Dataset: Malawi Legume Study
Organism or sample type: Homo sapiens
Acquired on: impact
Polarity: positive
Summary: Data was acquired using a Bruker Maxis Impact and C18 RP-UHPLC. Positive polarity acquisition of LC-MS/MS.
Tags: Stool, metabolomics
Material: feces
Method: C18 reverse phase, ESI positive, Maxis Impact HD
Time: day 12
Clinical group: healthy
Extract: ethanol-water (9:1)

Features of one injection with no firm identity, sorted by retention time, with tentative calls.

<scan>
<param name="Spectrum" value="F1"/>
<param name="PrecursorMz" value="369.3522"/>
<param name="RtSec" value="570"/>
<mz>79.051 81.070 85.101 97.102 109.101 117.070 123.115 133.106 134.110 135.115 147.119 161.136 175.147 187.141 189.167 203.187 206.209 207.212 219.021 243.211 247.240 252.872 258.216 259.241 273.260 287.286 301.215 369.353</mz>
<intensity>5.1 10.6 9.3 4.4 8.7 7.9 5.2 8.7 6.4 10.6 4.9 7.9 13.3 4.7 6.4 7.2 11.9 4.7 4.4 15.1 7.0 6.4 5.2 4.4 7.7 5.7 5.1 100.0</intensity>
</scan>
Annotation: Best ion formula, uncertain: C27H45+.

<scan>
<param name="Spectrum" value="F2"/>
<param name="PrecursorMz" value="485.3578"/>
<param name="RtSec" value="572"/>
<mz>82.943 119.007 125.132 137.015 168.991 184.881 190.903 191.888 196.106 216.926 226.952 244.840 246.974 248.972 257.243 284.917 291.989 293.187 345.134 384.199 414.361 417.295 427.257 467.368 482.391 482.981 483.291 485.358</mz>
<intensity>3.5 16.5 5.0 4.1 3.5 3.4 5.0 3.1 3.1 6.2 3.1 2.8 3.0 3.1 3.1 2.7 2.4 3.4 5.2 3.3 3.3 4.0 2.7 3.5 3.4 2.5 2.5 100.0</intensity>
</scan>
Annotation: Neutral losses: C5H8 to 417.295. Low-mass fragments fit 125.132 C9H17+. No formula scored well. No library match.

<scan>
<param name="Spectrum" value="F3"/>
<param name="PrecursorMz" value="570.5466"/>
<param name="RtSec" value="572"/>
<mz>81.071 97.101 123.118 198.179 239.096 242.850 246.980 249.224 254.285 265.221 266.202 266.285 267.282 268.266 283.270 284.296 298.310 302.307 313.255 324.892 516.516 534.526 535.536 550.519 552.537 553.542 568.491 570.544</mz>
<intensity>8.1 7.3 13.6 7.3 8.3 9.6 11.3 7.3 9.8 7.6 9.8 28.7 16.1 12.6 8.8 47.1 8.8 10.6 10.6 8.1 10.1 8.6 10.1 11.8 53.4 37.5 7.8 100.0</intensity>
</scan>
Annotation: Neutral losses: H2O to 552.537, 2 H2O to 534.526, 3 H2O to 516.516. Likely formula C35H71NO4 ([M+H]+, ion C35H72NO4+). Likely class: Sphingolipids.

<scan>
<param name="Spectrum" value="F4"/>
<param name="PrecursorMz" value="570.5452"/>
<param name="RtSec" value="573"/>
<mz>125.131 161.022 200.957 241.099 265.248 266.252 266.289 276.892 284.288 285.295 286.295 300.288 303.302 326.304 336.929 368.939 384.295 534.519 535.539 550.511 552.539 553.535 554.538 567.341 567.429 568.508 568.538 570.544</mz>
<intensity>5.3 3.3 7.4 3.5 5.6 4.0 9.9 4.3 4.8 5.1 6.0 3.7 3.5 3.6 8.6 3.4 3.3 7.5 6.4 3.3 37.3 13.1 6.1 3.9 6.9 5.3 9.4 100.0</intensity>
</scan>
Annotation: Neutral losses: 2 H2O to 534.519. A weak lead: Cer 35:0;O3, C35H71NO4, [M+H]+.

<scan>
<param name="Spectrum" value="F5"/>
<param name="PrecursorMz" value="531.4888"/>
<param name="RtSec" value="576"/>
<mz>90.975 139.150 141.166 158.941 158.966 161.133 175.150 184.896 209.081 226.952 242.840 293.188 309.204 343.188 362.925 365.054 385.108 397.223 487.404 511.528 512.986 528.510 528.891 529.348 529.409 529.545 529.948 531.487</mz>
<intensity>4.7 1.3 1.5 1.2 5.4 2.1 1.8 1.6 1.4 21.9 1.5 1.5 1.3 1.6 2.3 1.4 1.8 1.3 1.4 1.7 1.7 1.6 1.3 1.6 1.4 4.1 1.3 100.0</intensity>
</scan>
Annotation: Best ion formula, uncertain: C32H64N2NaO2+. This ion alone may not settle the call.

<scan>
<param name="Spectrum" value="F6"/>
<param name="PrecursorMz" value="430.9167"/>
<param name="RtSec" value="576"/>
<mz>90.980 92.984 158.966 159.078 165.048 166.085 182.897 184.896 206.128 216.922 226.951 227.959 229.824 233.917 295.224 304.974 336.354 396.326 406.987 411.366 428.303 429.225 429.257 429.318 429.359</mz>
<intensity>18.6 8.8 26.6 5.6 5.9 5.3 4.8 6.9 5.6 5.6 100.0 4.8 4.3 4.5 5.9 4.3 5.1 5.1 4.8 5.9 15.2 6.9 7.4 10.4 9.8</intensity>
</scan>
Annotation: Likely inorganic or metal-containing ion.

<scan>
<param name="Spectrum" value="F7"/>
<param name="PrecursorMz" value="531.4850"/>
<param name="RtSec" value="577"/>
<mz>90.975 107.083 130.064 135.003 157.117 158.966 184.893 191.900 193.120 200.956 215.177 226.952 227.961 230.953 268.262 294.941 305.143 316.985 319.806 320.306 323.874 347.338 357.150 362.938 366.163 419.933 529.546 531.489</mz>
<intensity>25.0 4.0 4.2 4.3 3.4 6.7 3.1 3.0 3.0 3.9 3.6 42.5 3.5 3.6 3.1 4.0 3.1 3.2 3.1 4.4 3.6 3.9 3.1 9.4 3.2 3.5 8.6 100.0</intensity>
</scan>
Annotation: Composition C32H64N2NaO2+; not identified further. This ion alone may not settle the call.

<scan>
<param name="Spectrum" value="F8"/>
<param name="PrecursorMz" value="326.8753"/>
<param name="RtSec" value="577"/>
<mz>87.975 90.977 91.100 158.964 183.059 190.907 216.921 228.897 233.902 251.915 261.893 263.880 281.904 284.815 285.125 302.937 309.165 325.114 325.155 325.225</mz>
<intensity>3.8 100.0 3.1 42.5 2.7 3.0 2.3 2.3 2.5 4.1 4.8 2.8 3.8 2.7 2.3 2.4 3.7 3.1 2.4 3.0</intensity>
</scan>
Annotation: Likely salt cluster ion: C2H6O6Cl2Na4K+.

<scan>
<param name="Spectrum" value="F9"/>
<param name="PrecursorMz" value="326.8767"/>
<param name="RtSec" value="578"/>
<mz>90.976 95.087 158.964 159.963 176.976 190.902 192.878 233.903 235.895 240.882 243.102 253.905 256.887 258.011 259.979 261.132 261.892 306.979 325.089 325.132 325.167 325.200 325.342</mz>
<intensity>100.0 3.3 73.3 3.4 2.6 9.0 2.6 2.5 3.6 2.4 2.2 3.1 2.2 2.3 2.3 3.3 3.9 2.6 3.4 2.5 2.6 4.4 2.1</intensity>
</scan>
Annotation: Likely salt cluster ion: C2H6O6Cl2Na4K+.

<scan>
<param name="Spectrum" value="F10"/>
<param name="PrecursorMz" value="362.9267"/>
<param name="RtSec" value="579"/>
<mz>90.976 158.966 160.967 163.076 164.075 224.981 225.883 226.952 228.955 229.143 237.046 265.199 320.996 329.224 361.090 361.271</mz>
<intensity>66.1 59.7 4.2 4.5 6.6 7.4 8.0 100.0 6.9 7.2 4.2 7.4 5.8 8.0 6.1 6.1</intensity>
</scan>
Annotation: Likely inorganic or metal-containing ion.

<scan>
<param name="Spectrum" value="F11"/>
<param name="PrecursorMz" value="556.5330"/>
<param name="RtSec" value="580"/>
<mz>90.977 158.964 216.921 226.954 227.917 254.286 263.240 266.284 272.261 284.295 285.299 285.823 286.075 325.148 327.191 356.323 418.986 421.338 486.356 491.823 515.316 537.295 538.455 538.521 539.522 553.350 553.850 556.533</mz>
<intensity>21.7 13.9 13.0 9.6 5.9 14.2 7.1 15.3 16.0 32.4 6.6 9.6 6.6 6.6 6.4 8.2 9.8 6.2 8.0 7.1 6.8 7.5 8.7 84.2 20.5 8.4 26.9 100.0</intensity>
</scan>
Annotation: Neutral losses: H2O to 538.521. Likely the lipid Cer 34:0;O3 (C34H69NO4, [M+H]+).

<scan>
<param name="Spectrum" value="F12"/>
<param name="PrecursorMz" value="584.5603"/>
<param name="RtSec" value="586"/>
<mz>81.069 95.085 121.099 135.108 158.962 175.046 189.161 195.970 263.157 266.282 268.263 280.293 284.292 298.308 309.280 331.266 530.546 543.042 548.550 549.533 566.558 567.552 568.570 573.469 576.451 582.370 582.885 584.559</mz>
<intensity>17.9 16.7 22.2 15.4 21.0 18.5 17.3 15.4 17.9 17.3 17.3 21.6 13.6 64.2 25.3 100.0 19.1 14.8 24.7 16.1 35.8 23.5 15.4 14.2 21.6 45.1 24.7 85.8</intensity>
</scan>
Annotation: Composition C36H74NO4+; not identified further. A better scan would help confirm this. Much of the strong signal is not assigned to this ion.

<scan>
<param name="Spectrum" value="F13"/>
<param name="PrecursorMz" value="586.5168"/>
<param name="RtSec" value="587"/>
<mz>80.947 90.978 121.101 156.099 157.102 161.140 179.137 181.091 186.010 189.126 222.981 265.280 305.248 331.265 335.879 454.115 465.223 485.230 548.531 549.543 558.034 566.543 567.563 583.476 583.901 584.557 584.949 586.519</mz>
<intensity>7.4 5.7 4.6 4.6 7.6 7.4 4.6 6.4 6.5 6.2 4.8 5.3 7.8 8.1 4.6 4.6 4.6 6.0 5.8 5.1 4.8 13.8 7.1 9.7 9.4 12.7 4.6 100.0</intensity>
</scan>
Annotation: Composition C36H69NNaO3+; not identified further. This ion alone may not settle the call.

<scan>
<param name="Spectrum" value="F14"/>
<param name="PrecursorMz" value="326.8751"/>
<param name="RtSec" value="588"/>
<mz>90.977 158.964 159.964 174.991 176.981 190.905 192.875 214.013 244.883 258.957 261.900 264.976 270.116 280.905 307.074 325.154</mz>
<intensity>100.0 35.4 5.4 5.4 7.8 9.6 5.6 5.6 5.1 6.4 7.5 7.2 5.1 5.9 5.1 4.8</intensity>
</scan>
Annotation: Likely inorganic or metal-containing ion.

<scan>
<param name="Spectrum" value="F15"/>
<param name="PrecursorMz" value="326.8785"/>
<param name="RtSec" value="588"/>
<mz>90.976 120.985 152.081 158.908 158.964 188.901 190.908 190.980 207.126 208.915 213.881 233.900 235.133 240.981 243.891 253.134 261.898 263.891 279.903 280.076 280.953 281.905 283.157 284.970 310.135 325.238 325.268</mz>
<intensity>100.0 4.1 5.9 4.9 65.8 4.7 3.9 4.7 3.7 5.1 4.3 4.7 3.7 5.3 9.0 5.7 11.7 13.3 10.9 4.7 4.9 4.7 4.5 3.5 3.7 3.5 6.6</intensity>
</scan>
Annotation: Likely inorganic or metal-containing ion.

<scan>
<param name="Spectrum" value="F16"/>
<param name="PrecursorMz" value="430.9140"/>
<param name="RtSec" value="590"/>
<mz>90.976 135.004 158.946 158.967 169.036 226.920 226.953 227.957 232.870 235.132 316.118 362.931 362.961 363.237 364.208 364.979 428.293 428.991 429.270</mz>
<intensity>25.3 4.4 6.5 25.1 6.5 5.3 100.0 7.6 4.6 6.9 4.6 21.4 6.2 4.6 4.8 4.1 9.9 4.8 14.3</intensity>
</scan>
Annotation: Likely inorganic or metal-containing ion.

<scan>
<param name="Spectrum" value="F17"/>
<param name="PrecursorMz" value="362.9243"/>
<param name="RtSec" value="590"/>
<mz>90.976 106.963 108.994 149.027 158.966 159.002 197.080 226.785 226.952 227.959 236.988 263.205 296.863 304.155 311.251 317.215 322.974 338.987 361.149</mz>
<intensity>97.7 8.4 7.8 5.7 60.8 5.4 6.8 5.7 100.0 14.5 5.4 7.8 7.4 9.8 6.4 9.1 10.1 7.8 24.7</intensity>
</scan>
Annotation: Likely inorganic or metal-containing ion.

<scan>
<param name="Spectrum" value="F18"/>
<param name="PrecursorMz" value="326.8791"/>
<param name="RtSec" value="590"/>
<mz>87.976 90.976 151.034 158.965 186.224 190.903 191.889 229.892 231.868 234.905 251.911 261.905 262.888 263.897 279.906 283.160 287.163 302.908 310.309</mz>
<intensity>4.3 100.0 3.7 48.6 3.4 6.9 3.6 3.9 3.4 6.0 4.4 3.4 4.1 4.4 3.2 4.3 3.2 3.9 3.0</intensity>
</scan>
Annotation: Likely inorganic or metal-containing ion.

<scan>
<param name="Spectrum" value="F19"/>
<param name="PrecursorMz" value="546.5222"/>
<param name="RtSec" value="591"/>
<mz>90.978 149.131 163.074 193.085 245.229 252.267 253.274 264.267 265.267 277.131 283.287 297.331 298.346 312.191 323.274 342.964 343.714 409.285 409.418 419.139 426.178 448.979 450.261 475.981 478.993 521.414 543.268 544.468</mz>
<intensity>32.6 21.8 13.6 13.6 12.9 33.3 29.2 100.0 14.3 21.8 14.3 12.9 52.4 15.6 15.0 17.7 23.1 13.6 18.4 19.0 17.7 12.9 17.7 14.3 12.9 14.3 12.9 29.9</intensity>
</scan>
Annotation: Best ion formula, uncertain: C36H68NO2+. Much of the strong signal is not assigned to this ion.
